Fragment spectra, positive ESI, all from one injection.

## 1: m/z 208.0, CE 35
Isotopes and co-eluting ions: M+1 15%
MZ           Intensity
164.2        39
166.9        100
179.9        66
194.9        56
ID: Likely inorganic or metal-containing ion. Estimated probability 0.65. Retention time: 596 s.

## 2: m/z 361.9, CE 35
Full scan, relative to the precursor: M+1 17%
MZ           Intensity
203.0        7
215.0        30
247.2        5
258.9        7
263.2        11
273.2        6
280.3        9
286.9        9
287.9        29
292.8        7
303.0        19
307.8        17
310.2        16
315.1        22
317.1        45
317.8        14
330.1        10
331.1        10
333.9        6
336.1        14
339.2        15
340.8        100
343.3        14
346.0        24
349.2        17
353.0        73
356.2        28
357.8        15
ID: Likely multiply charged ion. This ion alone may not settle the call. Estimated probability 0.90. Retention time: 607 s.

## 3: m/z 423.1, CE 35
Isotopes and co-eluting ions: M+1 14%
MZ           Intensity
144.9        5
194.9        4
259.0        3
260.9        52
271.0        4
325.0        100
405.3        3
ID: Likely inorganic or metal-containing ion. Estimated probability 0.65. Retention time: 717 s.

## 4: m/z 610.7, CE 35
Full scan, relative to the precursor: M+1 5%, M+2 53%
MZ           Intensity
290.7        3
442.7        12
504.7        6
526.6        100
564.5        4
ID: Likely inorganic or metal-containing ion. Estimated probability 0.65. Retention time: 666 s.

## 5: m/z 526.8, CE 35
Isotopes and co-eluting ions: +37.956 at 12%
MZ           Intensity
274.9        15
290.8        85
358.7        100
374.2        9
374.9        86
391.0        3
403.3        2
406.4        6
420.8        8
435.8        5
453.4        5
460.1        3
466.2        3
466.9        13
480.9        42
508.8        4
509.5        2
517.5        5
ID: Likely inorganic or metal-containing ion. Estimated probability 0.65. Retention time: 664 s.

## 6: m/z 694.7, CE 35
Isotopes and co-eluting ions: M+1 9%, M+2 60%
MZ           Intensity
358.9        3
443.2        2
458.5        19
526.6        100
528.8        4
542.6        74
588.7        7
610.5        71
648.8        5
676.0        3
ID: Likely inorganic or metal-containing ion. Estimated probability 0.65. Retention time: 664 s.

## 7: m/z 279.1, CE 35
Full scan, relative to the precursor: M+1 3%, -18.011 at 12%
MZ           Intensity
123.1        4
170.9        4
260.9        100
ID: Likely inorganic or metal-containing ion. Estimated probability 0.65. Retention time: 712 s.

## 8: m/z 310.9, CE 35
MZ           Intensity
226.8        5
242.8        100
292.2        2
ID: Likely inorganic or metal-containing ion. Estimated probability 0.65. Retention time: 636 s.

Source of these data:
Listed for the study as a whole: food metagenome, blank sample
Instrument: LTQ-FT (Thermo Fisher Scientific)
Sample: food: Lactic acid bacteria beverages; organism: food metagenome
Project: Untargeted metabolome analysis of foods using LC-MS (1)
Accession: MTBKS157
